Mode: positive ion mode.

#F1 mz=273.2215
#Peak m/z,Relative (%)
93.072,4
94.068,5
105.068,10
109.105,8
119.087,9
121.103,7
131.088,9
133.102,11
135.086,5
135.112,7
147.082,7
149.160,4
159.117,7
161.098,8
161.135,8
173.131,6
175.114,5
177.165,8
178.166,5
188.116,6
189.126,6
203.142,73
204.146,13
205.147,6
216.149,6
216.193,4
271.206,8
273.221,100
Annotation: Tentative composition C19H29O+. Elutes at 10.1 min.

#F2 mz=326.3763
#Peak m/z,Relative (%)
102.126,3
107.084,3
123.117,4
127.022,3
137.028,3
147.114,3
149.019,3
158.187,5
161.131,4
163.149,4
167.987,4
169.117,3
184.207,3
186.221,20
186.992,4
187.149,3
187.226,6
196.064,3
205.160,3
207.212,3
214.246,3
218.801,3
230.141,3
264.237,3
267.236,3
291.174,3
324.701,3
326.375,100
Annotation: Tentatively Didecyl-dimethylammonium, CCCCCCCCCC[N+](C)(C)CCCCCCCCCC or a related isomer (C22H48N, [M]+). Elutes at 10.2 min.

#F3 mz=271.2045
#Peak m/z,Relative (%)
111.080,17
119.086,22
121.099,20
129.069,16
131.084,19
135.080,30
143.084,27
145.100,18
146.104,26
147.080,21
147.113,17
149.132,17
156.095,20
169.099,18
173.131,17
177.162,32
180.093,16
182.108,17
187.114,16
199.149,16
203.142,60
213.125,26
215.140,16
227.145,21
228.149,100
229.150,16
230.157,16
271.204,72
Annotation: Tentative composition C19H27O+. Elutes at 10.2 min.
Candidates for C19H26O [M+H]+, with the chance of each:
Androsta-3,5-dien-17-one, CC12CCC3C(CC=C4C=CCCC43C)C1CCC2=O: 0.20
CC12CCC3C(C=CC45CC4CCC35C)C1CCC2=O: 0.08
not listed: 0.72
Peak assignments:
271.204 precursor
203.142 C14H19O+ (C5H8 lost)
199.149 C15H19+ (C4H8O lost)
177.162 C13H21+ (C6H6O lost)
173.131 C13H17+ (C6H10O lost)
149.132 C11H17+
147.080 C10H11O+
145.100 C11H13+
143.084 C11H11+
135.080 C9H11O+
131.084 C10H11+
129.069 C10H9+
119.086 C9H11+
111.080 C7H11O+

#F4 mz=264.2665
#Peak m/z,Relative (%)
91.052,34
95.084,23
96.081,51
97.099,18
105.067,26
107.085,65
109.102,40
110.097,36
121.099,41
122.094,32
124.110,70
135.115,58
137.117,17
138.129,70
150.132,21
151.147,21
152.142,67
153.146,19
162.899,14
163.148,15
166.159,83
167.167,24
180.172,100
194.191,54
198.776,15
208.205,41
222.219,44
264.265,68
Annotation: Losses from the precursor: C3H6 to 222.219, C4H8 to 208.205. Fragments with one fitting formula: 166.159 C11H20N+, 163.148 C12H19+, 96.081 C6H10N+. Formula: undetermined. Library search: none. Elutes at 10.5 min.

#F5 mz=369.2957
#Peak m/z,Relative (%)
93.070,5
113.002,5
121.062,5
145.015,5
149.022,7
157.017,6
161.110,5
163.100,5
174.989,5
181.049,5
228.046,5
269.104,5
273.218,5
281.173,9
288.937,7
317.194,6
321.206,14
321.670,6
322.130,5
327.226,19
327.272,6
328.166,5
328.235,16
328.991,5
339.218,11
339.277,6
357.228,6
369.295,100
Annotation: Fragments with one fitting formula: 93.070 C7H9+. Formula: undetermined. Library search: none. Elutes at 10.7 min.

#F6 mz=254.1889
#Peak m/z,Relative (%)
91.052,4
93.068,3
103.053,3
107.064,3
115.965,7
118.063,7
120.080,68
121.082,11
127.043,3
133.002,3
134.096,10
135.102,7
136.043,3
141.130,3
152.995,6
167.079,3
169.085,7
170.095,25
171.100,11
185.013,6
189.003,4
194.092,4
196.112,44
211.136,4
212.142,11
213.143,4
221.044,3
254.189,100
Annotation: Losses from the precursor: C3H6 to 212.142. Formula candidates: C18H24N+, score 0.80. If right, neutral C18H23N, [M+H]+. If C18H24N+: fragments: 212.142 C15H18N+, 196.112 C14H14N+, 170.095 C12H12N+, 134.096 C9H12N+, 120.080 C8H10N+, 103.053 C8H7+, 93.068 C7H9+. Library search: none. Elutes at 10.8 min.

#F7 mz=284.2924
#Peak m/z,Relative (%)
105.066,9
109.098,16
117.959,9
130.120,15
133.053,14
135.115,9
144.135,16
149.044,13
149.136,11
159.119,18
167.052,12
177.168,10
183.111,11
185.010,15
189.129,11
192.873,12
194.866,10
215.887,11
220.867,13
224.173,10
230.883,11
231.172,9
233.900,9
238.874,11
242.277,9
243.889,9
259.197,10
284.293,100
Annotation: Tentative composition C18H38NO+. A better scan would help confirm this. Some main peaks are unassigned, so the spectrum may be mixed. Elutes at 11.2 min.

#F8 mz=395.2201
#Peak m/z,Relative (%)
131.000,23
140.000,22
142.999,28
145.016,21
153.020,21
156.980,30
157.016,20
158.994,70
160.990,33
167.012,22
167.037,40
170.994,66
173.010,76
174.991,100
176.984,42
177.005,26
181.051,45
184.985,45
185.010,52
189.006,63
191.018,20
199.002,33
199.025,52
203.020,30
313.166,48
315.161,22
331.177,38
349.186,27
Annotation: Likely metal adduct ion. A better scan would help confirm this. Elutes at 11.3 min.

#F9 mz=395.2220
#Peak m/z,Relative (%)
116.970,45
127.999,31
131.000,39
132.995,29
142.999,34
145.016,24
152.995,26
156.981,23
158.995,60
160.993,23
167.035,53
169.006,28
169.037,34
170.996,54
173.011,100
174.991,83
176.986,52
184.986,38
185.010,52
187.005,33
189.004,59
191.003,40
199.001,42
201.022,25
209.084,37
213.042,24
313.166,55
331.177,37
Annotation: Likely metal adduct ion. A better scan would help confirm this. Elutes at 11.5 min.

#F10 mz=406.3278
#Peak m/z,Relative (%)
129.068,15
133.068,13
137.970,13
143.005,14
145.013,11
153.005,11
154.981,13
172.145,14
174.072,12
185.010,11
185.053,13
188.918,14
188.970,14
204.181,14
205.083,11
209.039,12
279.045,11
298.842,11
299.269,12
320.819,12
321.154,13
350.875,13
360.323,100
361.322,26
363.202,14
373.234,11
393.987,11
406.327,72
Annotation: Losses from the precursor: CH2O2 to 360.323. Formula candidates: C25H44NO3+, score 0.12. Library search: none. Elutes at 11.6 min.

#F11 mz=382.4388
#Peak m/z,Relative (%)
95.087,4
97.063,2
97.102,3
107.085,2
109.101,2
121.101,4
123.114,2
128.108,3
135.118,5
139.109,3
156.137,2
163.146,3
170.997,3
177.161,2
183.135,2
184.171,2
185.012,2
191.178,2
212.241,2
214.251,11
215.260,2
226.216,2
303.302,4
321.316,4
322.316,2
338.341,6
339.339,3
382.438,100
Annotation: Tentative composition C26H56N+. A better scan would help confirm this. Elutes at 11.7 min.

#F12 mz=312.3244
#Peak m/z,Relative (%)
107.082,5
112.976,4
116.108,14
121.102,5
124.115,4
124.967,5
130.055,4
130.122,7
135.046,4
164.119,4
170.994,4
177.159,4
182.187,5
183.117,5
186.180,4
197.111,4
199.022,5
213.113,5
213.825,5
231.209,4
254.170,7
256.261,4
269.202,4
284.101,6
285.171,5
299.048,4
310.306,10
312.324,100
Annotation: Tentative composition C20H42NO+. Elutes at 12.1 min.

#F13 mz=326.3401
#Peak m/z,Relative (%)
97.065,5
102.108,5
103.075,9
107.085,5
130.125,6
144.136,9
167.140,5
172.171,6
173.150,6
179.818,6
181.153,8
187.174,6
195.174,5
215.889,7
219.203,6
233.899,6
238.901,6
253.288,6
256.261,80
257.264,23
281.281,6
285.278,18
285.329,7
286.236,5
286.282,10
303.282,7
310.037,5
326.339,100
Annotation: Likely amylamine-C16:0, CCCCCCCCCCCCCCCC(=O)NCCCCC or a close isomer (C21H43NO, [M+H]+). Elutes at 12.3 min.
Peak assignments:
326.339 precursor
281.281 C19H37O+ (C2H7N lost)
256.261 C16H34NO+ (C5H10 lost)
253.288 C18H37+ (C3H7NO lost)
107.085 C8H11+
97.065 C6H9O+

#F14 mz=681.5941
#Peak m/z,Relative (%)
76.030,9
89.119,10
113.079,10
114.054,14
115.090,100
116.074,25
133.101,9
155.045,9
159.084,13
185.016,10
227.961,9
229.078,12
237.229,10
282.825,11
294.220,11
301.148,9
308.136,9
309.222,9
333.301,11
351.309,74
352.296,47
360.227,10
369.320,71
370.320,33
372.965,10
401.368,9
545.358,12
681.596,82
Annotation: Fragments with one fitting formula: 133.101 C10H13+. Formula: undetermined. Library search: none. Elutes at 12.5 min.

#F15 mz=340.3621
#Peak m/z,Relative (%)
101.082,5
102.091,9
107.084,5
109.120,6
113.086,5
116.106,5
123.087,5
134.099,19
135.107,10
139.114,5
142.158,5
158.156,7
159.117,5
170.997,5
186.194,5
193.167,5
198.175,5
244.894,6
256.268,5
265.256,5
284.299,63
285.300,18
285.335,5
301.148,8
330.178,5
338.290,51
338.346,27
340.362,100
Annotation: Losses from the precursor: C4H8 to 284.299. Formula: undetermined. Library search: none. Elutes at 12.7 min.

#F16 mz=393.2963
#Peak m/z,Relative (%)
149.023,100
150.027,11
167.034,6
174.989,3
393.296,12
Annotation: Ion C22H42NaO4+, likely [M+Na]+ of C22H42O4; structure open. Elutes at 12.8 min.

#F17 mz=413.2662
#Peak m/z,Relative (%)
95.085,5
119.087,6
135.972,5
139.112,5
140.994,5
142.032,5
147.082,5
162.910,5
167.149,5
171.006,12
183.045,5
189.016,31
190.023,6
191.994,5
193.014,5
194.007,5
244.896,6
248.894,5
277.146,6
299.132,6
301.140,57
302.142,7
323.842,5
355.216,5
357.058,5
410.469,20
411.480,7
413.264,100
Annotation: Tentatively Diisooctyl phthalate, CC(C)CCCCCOC(=O)c1ccccc1C(=O)OCCCCCC(C)C or a related isomer (C24H38O4, [M+Na]+). Elutes at 12.8 min.
Candidates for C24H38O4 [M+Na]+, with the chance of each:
Dioctyl Phthalate, CCCCCCCCOC(=O)c1ccccc1C(=O)OCCCCCCCC: 0.30
Diisooctyl phthalate, CC(C)CCCCCOC(=O)c1ccccc1C(=O)OCCCCCC(C)C: 0.23
not listed: 0.47
Peak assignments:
413.264 precursor
301.140 C16H22NaO4+
189.016 C8H6NaO4+
139.112 C9H15O+
95.085 C7H11+

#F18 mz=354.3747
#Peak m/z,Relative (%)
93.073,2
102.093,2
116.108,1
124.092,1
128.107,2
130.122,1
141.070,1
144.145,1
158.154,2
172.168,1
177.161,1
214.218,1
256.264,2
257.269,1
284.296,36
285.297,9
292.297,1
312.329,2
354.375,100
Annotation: Tentatively amylamine-C18:0, CCCCCCCCCCCCCCCCCC(=O)NCCCCC or a related isomer (C23H47NO, [M+H]+). Elutes at 12.9 min.
Candidates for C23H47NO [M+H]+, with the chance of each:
amylamine-C18:0, CCCCCCCCCCCCCCCCCC(=O)NCCCCC: 0.09
N-(3-methylbutyl)octadecanamide, CCCCCCCCCCCCCCCCCC(=O)NCCC(C)C: 0.07
not listed: 0.84
Peak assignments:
354.375 precursor
284.296 C18H38NO+ (C5H10 lost)
256.264 C16H34NO+ (C7H14 lost)
172.168 C10H22NO+
158.154 C9H20NO+
128.107 C7H14NO+

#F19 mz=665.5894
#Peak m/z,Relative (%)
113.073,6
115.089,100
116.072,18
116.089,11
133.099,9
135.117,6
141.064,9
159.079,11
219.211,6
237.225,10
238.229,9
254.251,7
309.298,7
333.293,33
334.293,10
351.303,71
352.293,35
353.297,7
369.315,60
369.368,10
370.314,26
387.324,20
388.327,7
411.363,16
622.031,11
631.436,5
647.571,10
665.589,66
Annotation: Fragments with one fitting formula: 135.117 C10H15+, 116.072 C5H10NO2+. Formula: undetermined. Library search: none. Elutes at 13.0 min.

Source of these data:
Instrument: maXis
Sample metadata: method: aqueous extract, maXis; run type: blank
Dataset: Human dataset
Tags: Human, Gastrointestinal tract
Repository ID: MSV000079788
